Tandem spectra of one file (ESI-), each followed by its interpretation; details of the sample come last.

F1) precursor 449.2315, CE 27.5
strong (>30%): 78.9591 [O3P-] 152.9960 [C3H6O5P-]
medium (5-30%): 96.9697 [H2O4P-] 449.2314 [precursor]
weak (<5%): 171.0065 [C3H8O6P-]
Call: A weak lead: LPA 18:2;O, C21H39O8P, [M-H]-. (p = 0.94).

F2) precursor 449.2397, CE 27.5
strong (>30%): 59.0139 [C2H3O2-] 125.0246 [C6H5O3-] 449.2409 [precursor]
medium (5-30%): 57.0345 [C3H5O-] 71.0139 [C3H3O2-] 99.0453 [C5H7O2-] 101.0245 [C4H5O3-] 117.0347 [C8H5O-] 193.0143 [C9H5O5-] 269.0454
Call: C21H37O10-; most likely C21H38O10 as [M-H]-. No structure assigned. (p = 0.84).
Ranked candidates for C21H38O10 [M-H]-: Atractyloside B, CC(C)(OC1OC(CO)C(O)C(O)C1O)C1CCC(O)(CO)C2CC(O)C(C)(O)C2C1 16%; not listed 84%

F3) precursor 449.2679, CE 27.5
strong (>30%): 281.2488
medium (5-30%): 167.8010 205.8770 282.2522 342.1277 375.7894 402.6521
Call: Tentative composition C22H42O7P-.

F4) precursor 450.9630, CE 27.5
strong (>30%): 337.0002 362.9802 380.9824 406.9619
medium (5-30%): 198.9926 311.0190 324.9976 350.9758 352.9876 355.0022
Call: Neutral losses: H3PO4 to 352.9876. No confident formula. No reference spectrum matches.

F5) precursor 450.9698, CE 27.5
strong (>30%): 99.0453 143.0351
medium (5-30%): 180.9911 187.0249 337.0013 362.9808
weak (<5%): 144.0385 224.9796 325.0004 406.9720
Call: Fragments with one fitting formula: 143.0351 C6H7O4-, 99.0453 C5H7O2-. No confident formula. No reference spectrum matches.

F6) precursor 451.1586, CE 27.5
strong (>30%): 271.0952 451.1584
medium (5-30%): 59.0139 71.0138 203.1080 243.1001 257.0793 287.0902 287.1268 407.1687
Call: Neutral losses: CO2 to 407.1687, C6H12O6 to 271.0952. Fragments with one fitting formula: 71.0138 C3H3O2-, 59.0139 C2H3O2-. No confident formula. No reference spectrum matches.

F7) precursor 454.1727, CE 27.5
strong (>30%): 59.0139 [C2H3O2-] 71.0139 [C3H3O2-] 89.0246 [C3H5O3-] 101.0246 [C4H5O3-] 149.0457 [C5H9O5-] 322.1299 [C16H20NO6-] 454.1721 [precursor]
medium (5-30%): 73.0296 [C3H5O2-] 99.0090 [C4H3O3-] 119.0352 [C4H7O4-]
Call: [M-H]- of C21H29NO10; a weak lead is Makomotine B, OCC1(O)COC(OCC2OC(OCCc3c[nH]c4ccccc34)C(O)C(O)C2O)C1O or something close to it. (p = 0.52).
Ranked candidates for C21H29NO10 [M-H]-: Makomotine B, OCC1(O)COC(OCC2OC(OCCc3c[nH]c4ccccc34)C(O)C(O)C2O)C1O 32%; not listed 68%

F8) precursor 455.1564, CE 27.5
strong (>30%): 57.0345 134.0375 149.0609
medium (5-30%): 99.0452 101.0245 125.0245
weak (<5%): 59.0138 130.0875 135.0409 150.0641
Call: Fragments with one fitting formula: 125.0245 C6H5O3-, 101.0245 C4H5O3-, 99.0452 C5H7O2-, 57.0345 C3H5O-. No confident formula. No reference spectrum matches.
